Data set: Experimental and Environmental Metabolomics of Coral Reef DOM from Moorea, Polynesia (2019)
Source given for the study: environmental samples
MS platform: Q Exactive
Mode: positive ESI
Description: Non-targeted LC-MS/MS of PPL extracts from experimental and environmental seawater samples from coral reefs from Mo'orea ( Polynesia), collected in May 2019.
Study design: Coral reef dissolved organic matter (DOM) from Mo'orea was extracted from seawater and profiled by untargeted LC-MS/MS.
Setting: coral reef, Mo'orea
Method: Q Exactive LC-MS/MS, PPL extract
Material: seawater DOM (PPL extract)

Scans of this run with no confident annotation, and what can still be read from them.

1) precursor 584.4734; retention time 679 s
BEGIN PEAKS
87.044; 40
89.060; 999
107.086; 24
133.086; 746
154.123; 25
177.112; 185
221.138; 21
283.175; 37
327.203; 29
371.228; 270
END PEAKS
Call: [M+NH4]+ of C30H62O9; a weak lead is CCCCCCCCCCCCCCOCCOCCOCCOCCOCCOCCOCCOCCO or something close to it. Class: Organooxygen compounds. Confidence 0.60.
Peak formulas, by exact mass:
87.044 C4H7O2+
89.060 C4H9O2+
133.086 C6H13O3+
177.112 C8H17O4+
371.228 C16H35O9+
Structure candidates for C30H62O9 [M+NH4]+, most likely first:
CCCCCCCCCCCCCCOCCOCCOCCOCCOCCOCCOCCOCCO (60%)
not listed (40%)

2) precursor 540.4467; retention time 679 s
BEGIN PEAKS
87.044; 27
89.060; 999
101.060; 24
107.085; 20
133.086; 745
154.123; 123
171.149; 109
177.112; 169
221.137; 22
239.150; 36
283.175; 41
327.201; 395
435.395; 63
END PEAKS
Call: [M+NH4]+ of C28H58O8; a weak lead is CCCCCCCCCCCCCCOCCOCCOCCOCCOCCOCCOCCO or something close to it. Class: Organooxygen compounds. Confidence 0.59.
Peak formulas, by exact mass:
154.123 C9H16NO+
283.175 C12H27O7+
327.201 C14H31O8+
Structure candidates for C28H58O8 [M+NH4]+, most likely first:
CCCCCCCCCCCCCCOCCOCCOCCOCCOCCOCCOCCO (59%)
not listed (41%)

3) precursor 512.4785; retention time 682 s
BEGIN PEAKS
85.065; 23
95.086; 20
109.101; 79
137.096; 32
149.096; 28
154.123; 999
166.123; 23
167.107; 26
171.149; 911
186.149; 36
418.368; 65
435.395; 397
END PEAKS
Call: Candidate ion formulas, none certain: C30H62N3O3+ 0.52. Top candidate: [M+H]+ of C30H61N3O3. If C30H62N3O3+: fragment formulas: 435.395 C27H51N2O2+, 171.149 C9H19N2O+, 154.123 C9H16NO+, 109.101 C8H13+. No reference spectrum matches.

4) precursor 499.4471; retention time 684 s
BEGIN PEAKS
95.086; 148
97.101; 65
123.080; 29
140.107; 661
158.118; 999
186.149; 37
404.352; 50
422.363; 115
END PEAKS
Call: Ion formula probably C29H59N2O4+. Class: Fatty Acyls. Confidence 0.85.
Peak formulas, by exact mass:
95.086 C7H11+
97.101 C7H13+
140.107 C8H14NO+
158.118 C8H16NO2+
404.352 C26H46NO2+
422.363 C26H48NO3+

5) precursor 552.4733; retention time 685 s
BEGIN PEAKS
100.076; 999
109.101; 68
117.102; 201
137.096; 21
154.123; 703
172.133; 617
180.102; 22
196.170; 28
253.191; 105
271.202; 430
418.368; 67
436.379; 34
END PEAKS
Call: Ion formula probably C32H62N3O4+. This ion alone may not settle the call. Confidence 0.81.
Peak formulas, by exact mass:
100.076 C5H10NO+
109.101 C8H13+
117.102 C5H13N2O+
154.123 C9H16NO+
172.133 C9H18NO2+
253.191 C14H25N2O2+
271.202 C14H27N2O3+
418.368 C27H48NO2+

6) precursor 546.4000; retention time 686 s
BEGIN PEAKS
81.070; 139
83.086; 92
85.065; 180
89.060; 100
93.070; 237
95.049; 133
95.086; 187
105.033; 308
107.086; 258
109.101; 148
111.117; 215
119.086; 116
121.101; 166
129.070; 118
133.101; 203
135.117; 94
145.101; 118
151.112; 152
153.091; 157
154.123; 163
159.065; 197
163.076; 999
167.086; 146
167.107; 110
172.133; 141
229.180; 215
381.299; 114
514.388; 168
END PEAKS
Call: Ion formula probably C29H56NO8+. A better scan would help confirm this. Confidence 0.83.
Peak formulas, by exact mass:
81.070 C6H9+
83.086 C6H11+
85.065 C5H9O+
93.070 C7H9+
95.049 C6H7O+
95.086 C7H11+
105.033 C7H5O+
107.086 C8H11+
109.101 C8H13+
111.117 C8H15+
119.086 C9H11+
129.070 C10H9+
133.101 C10H13+
135.117 C10H15+
145.101 C11H13+
151.112 C10H15O+
153.091 C9H13O2+
154.123 C9H16NO+
159.065 C7H11O4+
163.076 C10H11O2+
167.086 C13H11+
167.107 C10H15O2+
172.133 C9H18NO2+
229.180 C13H25O3+

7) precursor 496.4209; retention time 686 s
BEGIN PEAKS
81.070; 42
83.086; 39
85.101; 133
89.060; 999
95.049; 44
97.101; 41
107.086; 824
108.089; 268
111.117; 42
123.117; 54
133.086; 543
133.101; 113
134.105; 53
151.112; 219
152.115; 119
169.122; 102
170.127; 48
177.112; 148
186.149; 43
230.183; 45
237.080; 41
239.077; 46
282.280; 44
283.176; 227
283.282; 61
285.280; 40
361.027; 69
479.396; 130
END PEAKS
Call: [M+NH4]+ of C26H54O7; a weak lead is 3,6,9,12,15,18-Hexaoxadotriacontan-1-ol, CCCCCCCCCCCCCCOCCOCCOCCOCCOCCOCCO or something close to it. Confidence 0.50.
Peak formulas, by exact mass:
81.070 C6H9+
85.101 C6H13+
95.049 C6H7O+
97.101 C7H13+
107.086 C8H11+
111.117 C8H15+
123.117 C9H15+
133.101 C10H13+
151.112 C10H15O+
169.122 C10H17O2+
186.149 C10H20NO2+
283.176 C12H27O7+
479.396 C26H55O7+
Structure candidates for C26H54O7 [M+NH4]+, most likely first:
3,6,9,12,15,18-Hexaoxadotriacontan-1-ol, CCCCCCCCCCCCCCOCCOCCOCCOCCOCCOCCO (27%)
not listed (73%)

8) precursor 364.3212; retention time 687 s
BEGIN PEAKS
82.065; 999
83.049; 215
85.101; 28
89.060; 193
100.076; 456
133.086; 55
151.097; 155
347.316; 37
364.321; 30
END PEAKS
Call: Ion formula C23H42NO2+; adduct and structure open. A better scan would help confirm this. Confidence 0.97.
Peak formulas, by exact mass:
82.065 C5H8N+
83.049 C5H7O+
100.076 C5H10NO+
364.321 precursor
